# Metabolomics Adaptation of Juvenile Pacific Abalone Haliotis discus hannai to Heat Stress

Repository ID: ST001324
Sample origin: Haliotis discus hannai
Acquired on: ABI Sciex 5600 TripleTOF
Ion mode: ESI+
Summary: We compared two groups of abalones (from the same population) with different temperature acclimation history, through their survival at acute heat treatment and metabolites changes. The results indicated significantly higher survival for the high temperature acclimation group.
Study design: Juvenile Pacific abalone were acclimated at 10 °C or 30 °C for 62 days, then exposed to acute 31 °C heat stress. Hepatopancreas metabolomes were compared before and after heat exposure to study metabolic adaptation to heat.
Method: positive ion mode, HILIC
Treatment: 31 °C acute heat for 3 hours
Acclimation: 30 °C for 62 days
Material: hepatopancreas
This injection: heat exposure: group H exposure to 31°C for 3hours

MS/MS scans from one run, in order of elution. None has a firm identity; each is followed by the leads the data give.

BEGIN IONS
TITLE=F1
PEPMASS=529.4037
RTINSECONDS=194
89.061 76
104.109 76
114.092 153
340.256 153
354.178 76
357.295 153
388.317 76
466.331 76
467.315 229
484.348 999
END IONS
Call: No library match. No formula scored well. Precursor loses C2H7N to 484.348. By mass alone: 104.109 C5H14NO+, 89.061 C4H9O2+.

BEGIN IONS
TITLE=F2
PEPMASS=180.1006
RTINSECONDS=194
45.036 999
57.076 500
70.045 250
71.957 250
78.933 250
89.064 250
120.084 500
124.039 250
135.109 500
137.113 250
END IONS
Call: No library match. No formula scored well. Precursor loses C4H8 to 124.039.

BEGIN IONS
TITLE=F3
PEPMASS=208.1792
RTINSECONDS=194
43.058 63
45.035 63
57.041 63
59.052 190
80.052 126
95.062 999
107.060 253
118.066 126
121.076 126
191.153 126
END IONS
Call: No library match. Candidate ion formulas, none certain: C12H22N3+ (37% of fragment height). The first would be C12H21N3 as [M+H]+. Assuming C12H22N3+: peaks explained: 121.076 C7H9N2+, 107.060 C6H7N2+, 95.062 C5H7N2+, 80.052 C5H6N+.

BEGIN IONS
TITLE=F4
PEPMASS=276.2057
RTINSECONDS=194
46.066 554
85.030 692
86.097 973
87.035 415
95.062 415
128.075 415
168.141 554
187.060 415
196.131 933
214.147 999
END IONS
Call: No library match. No formula scored well. By mass alone: 168.141 C10H18NO+, 95.062 C5H7N2+, 86.097 C5H12N+, 46.066 C2H8N+. Possible markers: 86.097 (leucine or isoleucine immonium).

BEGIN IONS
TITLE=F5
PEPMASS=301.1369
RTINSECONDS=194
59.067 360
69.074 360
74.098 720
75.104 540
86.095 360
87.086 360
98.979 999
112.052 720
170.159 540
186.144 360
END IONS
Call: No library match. No formula scored well. By mass alone: 74.098 C4H12N+.

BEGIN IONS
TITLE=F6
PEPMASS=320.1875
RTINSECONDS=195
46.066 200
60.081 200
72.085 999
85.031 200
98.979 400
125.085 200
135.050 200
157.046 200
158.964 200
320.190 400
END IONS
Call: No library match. No formula scored well. By mass alone: 60.081 C3H10N+, 46.066 C2H8N+.

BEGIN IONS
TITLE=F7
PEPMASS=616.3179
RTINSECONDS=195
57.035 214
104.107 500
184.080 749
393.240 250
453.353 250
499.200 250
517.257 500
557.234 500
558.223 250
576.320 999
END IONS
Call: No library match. No formula scored well. By mass alone: 104.107 C5H14NO+, 57.035 C3H5O+. Possible markers: 104.107 (choline).

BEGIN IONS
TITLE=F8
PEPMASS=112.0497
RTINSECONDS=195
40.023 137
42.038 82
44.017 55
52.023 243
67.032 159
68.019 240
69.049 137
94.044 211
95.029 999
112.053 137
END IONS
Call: Tentative composition C4H6N3O+. May be an in-source fragment. Much of the strong signal is not assigned to this ion.

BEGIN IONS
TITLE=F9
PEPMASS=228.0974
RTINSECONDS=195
69.046 24
95.026 41 C4H3N2O+
100.113 75 C6H14N+
101.119 69
112.052 999 C4H6N3O+
END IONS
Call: Likely Deoxycytidine, N=c1ccn(C2CC(O)C(CO)O2)c(O)n1 (C9H13N3O4, [M+H]+). Likely class: Pyrimidine nucleosides.
Structure candidates for C9H13N3O4 [M+H]+, most likely first: Deoxycytidine, N=c1ccn(C2CC(O)C(CO)O2)c(O)n1 (0.78) | other (0.22)

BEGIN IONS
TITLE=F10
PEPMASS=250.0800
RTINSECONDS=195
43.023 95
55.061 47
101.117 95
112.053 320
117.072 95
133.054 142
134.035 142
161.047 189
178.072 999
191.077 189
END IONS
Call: Likely Deoxycytidine, N=c1ccn(C2CC(O)C(CO)O2)c(O)n1 (C9H13N3O4, [M+Na]+). Likely class: Pyrimidine nucleosides. Another ion of the same compound would help confirm this.

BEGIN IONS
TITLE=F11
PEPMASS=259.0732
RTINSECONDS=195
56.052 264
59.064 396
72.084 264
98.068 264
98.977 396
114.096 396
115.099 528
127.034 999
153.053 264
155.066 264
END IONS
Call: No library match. No formula scored well. Precursor loses C5H8O4 to 127.034. The spectrum may be mixed.

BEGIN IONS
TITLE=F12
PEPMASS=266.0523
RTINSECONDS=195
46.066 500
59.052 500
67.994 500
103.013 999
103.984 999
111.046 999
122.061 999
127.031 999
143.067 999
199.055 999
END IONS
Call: Composition C9H13KN3O4+; not identified further. Another ion of the same compound would help confirm this.

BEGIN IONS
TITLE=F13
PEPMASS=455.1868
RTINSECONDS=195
112.050 999 C4H6N3O+
437.337 31
END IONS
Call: Likely Deoxycytidine, N=c1ccn(C2CC(O)C(CO)O2)c(O)n1 (C9H13N3O4, [2M+H]+). Likely class: Pyrimidine nucleosides. Another ion of the same compound would help confirm this.

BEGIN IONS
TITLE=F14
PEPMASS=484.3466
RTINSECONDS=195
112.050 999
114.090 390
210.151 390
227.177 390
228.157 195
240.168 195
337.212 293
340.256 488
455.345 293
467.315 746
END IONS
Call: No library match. No formula scored well. By mass alone: 112.050 C4H6N3O+.

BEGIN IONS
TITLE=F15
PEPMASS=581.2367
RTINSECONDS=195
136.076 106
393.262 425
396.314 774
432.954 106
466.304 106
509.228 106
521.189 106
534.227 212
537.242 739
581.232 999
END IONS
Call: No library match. No formula scored well.
